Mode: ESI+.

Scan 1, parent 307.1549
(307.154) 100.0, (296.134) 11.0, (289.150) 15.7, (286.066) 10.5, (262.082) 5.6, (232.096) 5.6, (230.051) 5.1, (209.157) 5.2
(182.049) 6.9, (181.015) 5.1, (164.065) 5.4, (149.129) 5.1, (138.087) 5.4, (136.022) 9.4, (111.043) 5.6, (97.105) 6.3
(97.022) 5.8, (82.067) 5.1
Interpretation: Tentative composition C17H23O5+. A better scan would help confirm this. tR 166 s.

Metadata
Species: Homo sapiens
Mass spectrometer: maXis
Preparation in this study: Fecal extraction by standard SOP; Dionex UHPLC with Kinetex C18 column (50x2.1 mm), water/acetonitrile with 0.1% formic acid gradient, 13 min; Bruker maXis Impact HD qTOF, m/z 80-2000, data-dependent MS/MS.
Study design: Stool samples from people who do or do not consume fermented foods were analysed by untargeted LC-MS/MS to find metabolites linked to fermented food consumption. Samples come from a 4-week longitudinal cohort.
Material: feces
Data set: Danone fermentation study
Accession: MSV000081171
